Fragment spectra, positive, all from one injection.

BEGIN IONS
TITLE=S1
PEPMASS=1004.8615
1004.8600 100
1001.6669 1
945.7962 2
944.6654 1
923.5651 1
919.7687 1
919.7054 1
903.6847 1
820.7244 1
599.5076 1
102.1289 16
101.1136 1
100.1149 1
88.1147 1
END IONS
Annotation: Best ion formula, uncertain: C65H114NO6+. A better scan would help confirm this. Retention time: 10.1 min.

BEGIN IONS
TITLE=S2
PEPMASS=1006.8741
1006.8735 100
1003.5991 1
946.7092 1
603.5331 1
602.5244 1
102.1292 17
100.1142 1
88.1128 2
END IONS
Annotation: Best ion formula, uncertain: C65H116NO6+. A better scan would help confirm this. Retention time: 10.2 min.

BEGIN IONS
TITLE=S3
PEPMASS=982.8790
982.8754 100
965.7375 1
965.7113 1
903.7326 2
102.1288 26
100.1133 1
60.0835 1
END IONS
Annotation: Best ion formula, uncertain: C63H116NO6+. A better scan would help confirm this. Retention time: 10.3 min.

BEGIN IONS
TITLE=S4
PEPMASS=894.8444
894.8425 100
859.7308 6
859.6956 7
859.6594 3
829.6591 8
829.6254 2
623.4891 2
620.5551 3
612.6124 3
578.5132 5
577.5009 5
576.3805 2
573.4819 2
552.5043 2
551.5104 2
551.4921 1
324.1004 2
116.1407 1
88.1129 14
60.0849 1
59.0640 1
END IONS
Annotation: Best ion formula, uncertain: C56H112NO6+. Retention time: 10.5 min.

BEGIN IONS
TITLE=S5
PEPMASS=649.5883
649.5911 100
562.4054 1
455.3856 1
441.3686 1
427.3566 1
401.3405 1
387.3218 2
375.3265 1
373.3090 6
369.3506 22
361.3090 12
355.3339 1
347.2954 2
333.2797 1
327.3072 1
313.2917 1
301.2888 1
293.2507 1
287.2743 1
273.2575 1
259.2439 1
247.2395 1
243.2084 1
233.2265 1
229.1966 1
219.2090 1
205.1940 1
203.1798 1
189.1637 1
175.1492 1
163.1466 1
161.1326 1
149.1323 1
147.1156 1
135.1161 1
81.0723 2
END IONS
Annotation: A weak lead: CE 18:2, C45H76O2, [M+H]+. Retention time: 10.7 min.
Peak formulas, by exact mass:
- 649.5911 precursor
- 373.3090 C25H41O2+
- 369.3506 C27H45+
- 361.3090 C24H41O2+
- 355.3339 C26H43+
- 347.2954 C23H39O2+
- 301.2888 C22H37+
- 233.2265 C17H29+
- 203.1798 C15H23+

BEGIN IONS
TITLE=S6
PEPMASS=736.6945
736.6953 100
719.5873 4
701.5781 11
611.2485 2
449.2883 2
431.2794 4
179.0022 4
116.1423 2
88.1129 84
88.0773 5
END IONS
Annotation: Best ion formula, uncertain: C50H90NO2+. A better scan would help confirm this. Retention time: 10.7 min.

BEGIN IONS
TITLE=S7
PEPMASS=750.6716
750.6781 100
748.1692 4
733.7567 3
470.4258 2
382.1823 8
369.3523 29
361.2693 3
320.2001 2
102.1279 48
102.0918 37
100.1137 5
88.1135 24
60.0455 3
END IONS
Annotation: By mass alone: 102.1279 C6H16N+, 102.0918 C5H12NO+. Ranked ion formulas (unconfirmed): C43H93NO6P+, score 0.49; C50H88NO3+, score 0.15. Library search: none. Retention time: 10.7 min.

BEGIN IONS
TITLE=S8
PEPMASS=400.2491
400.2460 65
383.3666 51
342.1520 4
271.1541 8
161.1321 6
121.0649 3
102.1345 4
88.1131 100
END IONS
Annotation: By mass alone: 161.1321 C12H17+, 88.1131 C5H14N+. No confident formula. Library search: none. Retention time: 10.8 min.

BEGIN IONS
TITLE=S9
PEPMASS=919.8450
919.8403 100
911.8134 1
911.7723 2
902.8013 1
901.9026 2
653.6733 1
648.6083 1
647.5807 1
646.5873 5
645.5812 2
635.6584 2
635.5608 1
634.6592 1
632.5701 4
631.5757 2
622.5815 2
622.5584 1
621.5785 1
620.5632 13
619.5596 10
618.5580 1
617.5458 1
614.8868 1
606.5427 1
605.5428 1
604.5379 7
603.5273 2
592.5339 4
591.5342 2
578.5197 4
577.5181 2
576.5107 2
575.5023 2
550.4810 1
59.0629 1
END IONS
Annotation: The ion is C58H112NO6+. Class: Glycerolipids. What was isolated is the M+1 isotope of that ion. Retention time: 10.8 min.

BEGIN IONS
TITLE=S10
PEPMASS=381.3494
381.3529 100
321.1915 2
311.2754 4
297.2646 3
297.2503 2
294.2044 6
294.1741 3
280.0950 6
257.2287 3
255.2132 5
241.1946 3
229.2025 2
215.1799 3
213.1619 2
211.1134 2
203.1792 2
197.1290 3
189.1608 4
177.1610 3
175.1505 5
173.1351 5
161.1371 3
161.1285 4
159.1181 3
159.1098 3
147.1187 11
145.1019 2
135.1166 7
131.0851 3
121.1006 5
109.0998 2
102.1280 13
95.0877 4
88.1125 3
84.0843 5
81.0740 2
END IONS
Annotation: By mass alone: 145.1019 C11H13+, 135.1166 C10H15+, 131.0851 C10H11+, 121.1006 C9H13+, 102.1280 C6H16N+, 88.1125 C5H14N+. No confident formula. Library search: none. Retention time: 10.8 min.

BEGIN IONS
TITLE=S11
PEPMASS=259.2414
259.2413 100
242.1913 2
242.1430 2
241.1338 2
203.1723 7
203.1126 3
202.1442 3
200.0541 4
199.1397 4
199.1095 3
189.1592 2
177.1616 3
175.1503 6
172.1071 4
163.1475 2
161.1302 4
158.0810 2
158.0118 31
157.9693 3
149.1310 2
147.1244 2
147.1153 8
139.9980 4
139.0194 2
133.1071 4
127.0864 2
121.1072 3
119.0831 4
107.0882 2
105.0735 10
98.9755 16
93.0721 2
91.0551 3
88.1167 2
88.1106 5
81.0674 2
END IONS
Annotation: By mass alone: 163.1475 C12H19+, 91.0551 C7H7+. No confident formula. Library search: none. Retention time: 10.9 min.

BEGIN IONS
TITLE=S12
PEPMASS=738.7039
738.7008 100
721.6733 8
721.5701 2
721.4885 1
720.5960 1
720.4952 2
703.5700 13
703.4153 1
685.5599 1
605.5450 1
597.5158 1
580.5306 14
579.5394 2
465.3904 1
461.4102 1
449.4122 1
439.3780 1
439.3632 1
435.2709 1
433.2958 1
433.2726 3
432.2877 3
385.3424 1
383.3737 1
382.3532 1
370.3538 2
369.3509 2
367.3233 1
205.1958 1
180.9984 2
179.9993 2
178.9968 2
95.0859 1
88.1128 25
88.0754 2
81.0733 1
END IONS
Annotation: By mass alone: 88.1128 C5H14N+, 88.0754 C4H10NO+. No confident formula. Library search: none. Retention time: 10.9 min.

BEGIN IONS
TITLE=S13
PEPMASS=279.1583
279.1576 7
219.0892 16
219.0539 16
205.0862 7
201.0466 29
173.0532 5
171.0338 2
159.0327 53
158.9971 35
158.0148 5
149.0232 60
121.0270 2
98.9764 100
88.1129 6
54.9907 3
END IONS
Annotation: Probably not a sample metabolite as such: calcium adduct ion, CaC10H27N2O4+. Retention time: 11.0 min.

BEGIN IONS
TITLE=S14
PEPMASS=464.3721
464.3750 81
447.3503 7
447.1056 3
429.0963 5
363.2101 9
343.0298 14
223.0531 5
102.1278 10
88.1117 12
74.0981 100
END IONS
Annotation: Best ion formula, uncertain: C28H50NO4+. A better scan would help confirm this. Retention time: 11.0 min.

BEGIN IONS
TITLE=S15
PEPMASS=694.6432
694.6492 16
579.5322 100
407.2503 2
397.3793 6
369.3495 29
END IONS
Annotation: Best ion formula, uncertain: C47H82NO2+. What was isolated is the M+2 isotope of that ion. Retention time: 11.0 min.

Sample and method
Species: Homo sapiens
Study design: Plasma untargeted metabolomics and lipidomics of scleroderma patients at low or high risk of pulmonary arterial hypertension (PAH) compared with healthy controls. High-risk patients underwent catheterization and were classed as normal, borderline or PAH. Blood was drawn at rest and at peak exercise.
Treatment: peak exercise
Material: plasma
Method: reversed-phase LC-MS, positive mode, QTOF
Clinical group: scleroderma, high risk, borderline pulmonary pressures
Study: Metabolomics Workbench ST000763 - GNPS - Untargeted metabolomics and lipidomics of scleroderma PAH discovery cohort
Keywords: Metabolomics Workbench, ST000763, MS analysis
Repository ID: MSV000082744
